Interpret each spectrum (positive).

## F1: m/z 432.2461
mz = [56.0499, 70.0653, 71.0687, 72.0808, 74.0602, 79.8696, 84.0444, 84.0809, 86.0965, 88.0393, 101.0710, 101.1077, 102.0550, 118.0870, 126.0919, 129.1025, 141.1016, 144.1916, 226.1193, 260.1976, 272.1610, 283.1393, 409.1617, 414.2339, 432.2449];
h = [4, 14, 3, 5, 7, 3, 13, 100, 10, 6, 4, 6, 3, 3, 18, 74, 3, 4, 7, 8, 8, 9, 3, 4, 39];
annotation = ["", "C4H8N+", "", "C4H10N+", "C3H8NO+", "", "C4H6NO+", "C5H10N+", "C5H12N+", "C3H6NO2+", "", "C5H13N2+", "", "", "C7H12NO+", "C6H13N2O+", "", "", "C10H16N3O3+", "C12H26N3O3+", "C12H22N3O4+", "C12H19N4O4+", "", "C18H32N5O6+ loss of H2O", "C18H34N5O7+ (precursor)"]
Result: Likely formula C18H33N5O7 ([M+H]+, ion C18H34N5O7+). Class: Carboxylic acids and derivatives. (p = 0.86). Retention 92 s.

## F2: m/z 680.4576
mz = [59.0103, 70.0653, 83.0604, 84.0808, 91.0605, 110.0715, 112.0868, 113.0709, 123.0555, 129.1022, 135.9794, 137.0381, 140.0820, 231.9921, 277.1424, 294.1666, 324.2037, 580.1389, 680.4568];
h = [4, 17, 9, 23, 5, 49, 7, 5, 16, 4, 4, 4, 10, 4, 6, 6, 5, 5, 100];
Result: By mass alone: 140.0820 C6H10N3O+, 113.0709 C5H9N2O+, 112.0868 C5H10N3+, 84.0808 C5H10N+, 83.0604 C4H7N2+, 70.0653 C4H8N+. Commonly read as 84.0808 (lysine or pipecolate immonium), 70.0653 (proline immonium), though other structures fit. Retention 100 s.

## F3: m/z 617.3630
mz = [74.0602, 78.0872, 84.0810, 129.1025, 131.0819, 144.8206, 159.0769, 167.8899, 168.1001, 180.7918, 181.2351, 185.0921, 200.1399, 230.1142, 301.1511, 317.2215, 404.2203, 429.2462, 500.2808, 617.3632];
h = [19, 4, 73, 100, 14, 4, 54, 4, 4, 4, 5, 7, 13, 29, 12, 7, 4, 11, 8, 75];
annotation = ["C3H8NO+", "", "C5H10N+", "C6H13N2O+", "C5H11N2O2+", "", "C6H11N2O3+", "", "", "", "", "C8H13N2O3+", "C9H18N3O2+", "", "", "", "", "C18H33N6O6+", "C21H38N7O7+", "C26H49N8O9+ (precursor)"]
Result: Tentatively CC(NC(=O)CNC(=O)C(N)C(C)O)C(=O)NC(C)C(=O)NC(CCCCN)C(=O)NC(C)C(=O)NC(C(=O)O)C(C)C or a related isomer (C26H48N8O9, [M+H]+). (p = 0.51). Retention 106 s.
Structure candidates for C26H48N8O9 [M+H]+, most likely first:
- CC(NC(=O)CNC(=O)C(N)C(C)O)C(=O)NC(C)C(=O)NC(CCCCN)C(=O)NC(C)C(=O)NC(C(=O)O)C(C)C 0.34
- not listed 0.66

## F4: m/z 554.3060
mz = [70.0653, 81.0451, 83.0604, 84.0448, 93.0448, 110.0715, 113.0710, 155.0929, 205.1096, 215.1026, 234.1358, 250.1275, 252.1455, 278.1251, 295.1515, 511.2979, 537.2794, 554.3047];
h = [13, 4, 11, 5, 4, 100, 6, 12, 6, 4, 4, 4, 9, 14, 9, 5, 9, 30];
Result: Candidate ion formulas, none certain: C23H40N9O7+ (100% of fragment height); C25H45N3NaO9+ (97% of fragment height). Assuming C23H40N9O7+: main product ions: 537.2794 C23H37N8O7+, 511.2979 C22H39N8O6+, 234.1358 C11H16N5O+, 205.1096 C10H13N4O+, 155.0929 C6H11N4O+, 113.0710 C5H9N2O+, 110.0715 C5H8N3+, 84.0448 C4H6NO+, 83.0604 C4H7N2+, 70.0653 C4H8N+. Retention 142 s.

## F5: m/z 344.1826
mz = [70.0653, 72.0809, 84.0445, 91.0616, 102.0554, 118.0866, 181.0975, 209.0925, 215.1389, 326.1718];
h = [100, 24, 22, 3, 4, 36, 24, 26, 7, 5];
annotation = ["C4H8N+", "C4H10N+", "C4H6NO+", "", "", "C5H12NO2+", "C9H13N2O2+", "C10H13N2O3+", "C10H19N2O3+", "C15H24N3O5+ loss of H2O"]
Result: Tentatively Glu-Val-Pro, CC(C)C(NC(=O)C(N)CCC(=O)O)C(=O)N1CCCC1C(=O)O or a related isomer (C15H25N3O6, [M+H]+). (p = 0.50). Retention 148 s.
Structure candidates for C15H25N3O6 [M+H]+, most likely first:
- Glu-Pro-Val, CC(C)C(NC(=O)C1CCCN1C(=O)C(N)CCC(=O)O)C(=O)O 0.25
- Glu-Val-Pro, CC(C)C(NC(=O)C(N)CCC(=O)O)C(=O)N1CCCC1C(=O)O 0.12
- not listed 0.63

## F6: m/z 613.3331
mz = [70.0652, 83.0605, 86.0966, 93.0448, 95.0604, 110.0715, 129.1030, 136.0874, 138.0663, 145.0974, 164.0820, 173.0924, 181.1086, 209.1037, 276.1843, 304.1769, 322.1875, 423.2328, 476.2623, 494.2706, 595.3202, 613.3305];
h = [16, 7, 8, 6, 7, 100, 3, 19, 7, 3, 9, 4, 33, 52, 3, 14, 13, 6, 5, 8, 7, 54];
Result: By mass alone: 138.0663 C6H8N3O+, 95.0604 C5H7N2+, 93.0448 C5H5N2+, 86.0966 C5H12N+, 83.0605 C4H7N2+, 70.0652 C4H8N+. Commonly read as 70.0652 (proline immonium), though other structures fit. Retention 174 s.

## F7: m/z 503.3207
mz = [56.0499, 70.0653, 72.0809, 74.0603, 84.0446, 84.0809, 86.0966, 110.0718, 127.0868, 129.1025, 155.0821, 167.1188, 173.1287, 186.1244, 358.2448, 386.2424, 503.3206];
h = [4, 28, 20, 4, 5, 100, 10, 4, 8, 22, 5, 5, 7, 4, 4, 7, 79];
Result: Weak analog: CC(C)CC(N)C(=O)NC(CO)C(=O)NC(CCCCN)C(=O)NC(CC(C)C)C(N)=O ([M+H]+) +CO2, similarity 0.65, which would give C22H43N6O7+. By mass alone: 86.0966 C5H12N+, 84.0809 C5H10N+, 72.0809 C4H10N+, 70.0653 C4H8N+. Commonly read as 84.0809 (lysine or pipecolate immonium), 70.0653 (proline immonium), though other structures fit. Retention 175 s.

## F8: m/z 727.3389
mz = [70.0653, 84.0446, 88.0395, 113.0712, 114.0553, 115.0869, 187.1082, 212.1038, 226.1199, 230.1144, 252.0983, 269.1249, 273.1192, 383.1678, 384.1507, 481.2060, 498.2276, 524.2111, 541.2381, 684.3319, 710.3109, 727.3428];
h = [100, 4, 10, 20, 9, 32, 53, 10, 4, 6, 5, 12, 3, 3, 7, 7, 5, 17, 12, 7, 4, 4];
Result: Candidate ion formulas, none certain: C45H47N2O7+ (100% of fragment height). By mass alone: 115.0869 C5H11N2O+, 114.0553 C5H8NO2+, 113.0712 C5H9N2O+, 88.0395 C3H6NO2+, 70.0653 C4H8N+. Commonly read as 70.0653 (proline immonium), though other structures fit. Retention 180 s.

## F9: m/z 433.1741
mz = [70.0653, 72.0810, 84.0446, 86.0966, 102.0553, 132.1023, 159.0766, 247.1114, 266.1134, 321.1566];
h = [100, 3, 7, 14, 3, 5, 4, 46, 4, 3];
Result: By mass alone: 86.0966 C5H12N+, 84.0446 C4H6NO+, 70.0653 C4H8N+. Commonly read as 70.0653 (proline immonium), though other structures fit. Retention 190 s.

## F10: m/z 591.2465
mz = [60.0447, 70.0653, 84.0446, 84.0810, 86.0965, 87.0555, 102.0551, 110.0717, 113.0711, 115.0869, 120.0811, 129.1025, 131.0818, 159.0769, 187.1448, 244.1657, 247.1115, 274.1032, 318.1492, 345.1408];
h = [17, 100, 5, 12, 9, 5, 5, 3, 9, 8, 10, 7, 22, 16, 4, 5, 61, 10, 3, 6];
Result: By mass alone: 159.0769 C6H11N2O3+, 131.0818 C5H11N2O2+, 120.0811 C8H10N+, 115.0869 C5H11N2O+, 113.0711 C5H9N2O+, 87.0555 C3H7N2O+, 86.0965 C5H12N+, 84.0810 C5H10N+, 70.0653 C4H8N+, 60.0447 C2H6NO+. Commonly read as 70.0653 (proline immonium), though other structures fit. Retention 204 s.

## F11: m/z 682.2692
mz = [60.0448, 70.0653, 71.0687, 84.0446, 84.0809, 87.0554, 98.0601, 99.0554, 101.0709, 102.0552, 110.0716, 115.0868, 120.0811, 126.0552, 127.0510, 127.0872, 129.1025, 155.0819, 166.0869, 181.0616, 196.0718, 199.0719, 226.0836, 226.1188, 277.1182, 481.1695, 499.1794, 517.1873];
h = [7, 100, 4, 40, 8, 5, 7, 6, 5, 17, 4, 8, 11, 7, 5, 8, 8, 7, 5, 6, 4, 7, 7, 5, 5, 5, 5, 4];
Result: Candidate ion formulas, none certain: C27H44N3O17+ (100% of fragment height). By mass alone: 155.0819 C7H11N2O2+, 127.0872 C6H11N2O+, 120.0811 C8H10N+, 115.0868 C5H11N2O+, 102.0552 C4H8NO2+, 99.0554 C4H7N2O+, 84.0809 C5H10N+, 84.0446 C4H6NO+, 70.0653 C4H8N+, 60.0448 C2H6NO+. Commonly read as 84.0446 (glutamate or glutamine fragment), 70.0653 (proline immonium), though other structures fit. Retention 208 s.

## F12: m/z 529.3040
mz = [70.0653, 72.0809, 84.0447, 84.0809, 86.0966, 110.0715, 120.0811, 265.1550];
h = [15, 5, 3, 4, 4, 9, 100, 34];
annotation = ["C4H8N+", "C4H10N+", "", "", "", "C5H8N3+", "C8H10N+", "C14H21N2O3+"]
Result: Tentatively Valylphenylalanine, CC(C)C(N)C(=O)NC(Cc1ccccc1)C(=O)O or a related isomer (C14H20N2O3, [2M+H]+). Class: Carboxylic acids and derivatives. This ion alone may not settle the call. (p = 0.63). Retention 211 s.

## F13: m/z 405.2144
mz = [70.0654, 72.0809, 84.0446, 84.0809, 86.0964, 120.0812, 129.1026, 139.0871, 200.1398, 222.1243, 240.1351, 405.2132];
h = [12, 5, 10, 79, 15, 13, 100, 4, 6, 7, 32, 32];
annotation = ["C4H8N+", "C4H10N+", "C4H6NO+", "C5H10N+", "C5H12N+", "C8H10N+", "C6H13N2O+", "C7H11N2O+", "C9H18N3O2+", "C11H16N3O2+", "", "C18H30N4NaO5+ (precursor)"]
Result: Ion formula probably C18H30N4NaO5+. This ion alone may not settle the call. (p = 0.55). Retention 217 s.

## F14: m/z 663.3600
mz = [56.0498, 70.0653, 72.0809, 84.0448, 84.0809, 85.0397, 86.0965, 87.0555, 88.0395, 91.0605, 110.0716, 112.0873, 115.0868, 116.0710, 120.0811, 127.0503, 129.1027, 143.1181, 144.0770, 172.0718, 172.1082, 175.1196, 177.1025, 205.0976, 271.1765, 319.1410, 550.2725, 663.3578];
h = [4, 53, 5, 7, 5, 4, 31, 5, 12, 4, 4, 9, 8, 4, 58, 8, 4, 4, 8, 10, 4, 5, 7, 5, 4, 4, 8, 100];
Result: By mass alone: 172.1082 C7H14N3O2+, 129.1027 C6H13N2O+, 127.0503 C5H7N2O2+, 120.0811 C8H10N+, 116.0710 C5H10NO2+, 115.0868 C5H11N2O+, 88.0395 C3H6NO2+, 87.0555 C3H7N2O+, 86.0965 C5H12N+, 85.0397 C3H5N2O+, 84.0809 C5H10N+, 84.0448 C4H6NO+, 72.0809 C4H10N+, 70.0653 C4H8N+, 56.0498 C3H6N+. Commonly read as 120.0811 (phenylalanine immonium), 86.0965 (leucine or isoleucine immonium), 70.0653 (proline immonium), though other structures fit. Retention 225 s.

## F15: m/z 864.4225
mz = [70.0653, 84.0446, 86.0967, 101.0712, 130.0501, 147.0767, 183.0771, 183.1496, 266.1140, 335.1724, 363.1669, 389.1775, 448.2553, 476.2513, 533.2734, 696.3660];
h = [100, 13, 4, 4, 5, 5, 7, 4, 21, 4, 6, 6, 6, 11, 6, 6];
annotation = ["C4H8N+", "C4H6NO+", "", "C4H9N2O+", "C5H8NO3+", "C5H11N2O3+", "C8H11N2O3+", "", "", "", "", "", "", "", "", ""]
Result: Ion formula probably C37H58N11O13+. (p = 0.60). Retention 228 s.

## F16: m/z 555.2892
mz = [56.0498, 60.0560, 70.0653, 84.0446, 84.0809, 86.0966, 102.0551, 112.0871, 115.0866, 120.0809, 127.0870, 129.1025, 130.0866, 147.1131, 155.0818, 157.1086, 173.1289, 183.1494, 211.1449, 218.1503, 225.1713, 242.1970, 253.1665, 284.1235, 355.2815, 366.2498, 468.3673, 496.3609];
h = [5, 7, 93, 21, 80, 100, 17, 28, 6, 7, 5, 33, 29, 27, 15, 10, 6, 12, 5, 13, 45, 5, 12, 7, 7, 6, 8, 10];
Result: Ion formula probably C25H40N5O9+. What was isolated is the M+1 isotope of that ion. (p = 0.57). Retention 244 s.

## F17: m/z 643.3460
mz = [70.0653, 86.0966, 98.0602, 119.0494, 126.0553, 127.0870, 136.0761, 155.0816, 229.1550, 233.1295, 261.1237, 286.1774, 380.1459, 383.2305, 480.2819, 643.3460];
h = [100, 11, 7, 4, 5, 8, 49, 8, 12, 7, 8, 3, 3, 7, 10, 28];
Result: By mass alone: 136.0761 C8H10NO+, 127.0870 C6H11N2O+, 86.0966 C5H12N+, 70.0653 C4H8N+. Commonly read as 136.0761 (tyrosine immonium), 70.0653 (proline immonium), though other structures fit. Retention 248 s.

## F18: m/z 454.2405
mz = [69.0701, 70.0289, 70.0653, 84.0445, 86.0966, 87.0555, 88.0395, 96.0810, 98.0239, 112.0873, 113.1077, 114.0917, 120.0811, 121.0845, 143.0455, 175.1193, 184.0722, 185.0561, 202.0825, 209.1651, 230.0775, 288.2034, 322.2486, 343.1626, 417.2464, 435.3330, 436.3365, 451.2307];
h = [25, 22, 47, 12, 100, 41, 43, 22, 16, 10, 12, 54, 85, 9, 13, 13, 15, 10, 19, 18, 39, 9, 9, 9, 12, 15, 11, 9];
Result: Candidate ion formulas, none certain: C18H36N3O10+ (90% of fragment height). By mass alone: 143.0455 C5H7N2O3+, 120.0811 C8H10N+, 114.0917 C6H12NO+, 113.1077 C6H13N2+, 98.0239 C4H4NO2+, 96.0810 C6H10N+, 88.0395 C3H6NO2+, 87.0555 C3H7N2O+, 86.0966 C5H12N+, 84.0445 C4H6NO+, 70.0653 C4H8N+, 70.0289 C3H4NO+, 69.0701 C5H9+. Commonly read as 120.0811 (phenylalanine immonium), 70.0653 (proline immonium), though other structures fit. Retention 251 s.

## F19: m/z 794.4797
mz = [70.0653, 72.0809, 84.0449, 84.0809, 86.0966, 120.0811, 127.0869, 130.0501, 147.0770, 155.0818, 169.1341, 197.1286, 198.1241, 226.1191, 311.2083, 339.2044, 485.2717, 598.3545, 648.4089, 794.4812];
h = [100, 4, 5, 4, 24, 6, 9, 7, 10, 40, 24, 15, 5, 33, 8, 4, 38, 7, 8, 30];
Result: By mass alone: 169.1341 C9H17N2O+, 130.0501 C5H8NO3+, 127.0869 C6H11N2O+, 120.0811 C8H10N+, 86.0966 C5H12N+, 70.0653 C4H8N+. Commonly read as 86.0966 (leucine or isoleucine immonium), 70.0653 (proline immonium), though other structures fit. Retention 257 s.

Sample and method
Organism: Homo sapiens
Instrument: Q Exactive
Treatment: before Trikafta
Clinical group: cystic fibrosis
Dataset: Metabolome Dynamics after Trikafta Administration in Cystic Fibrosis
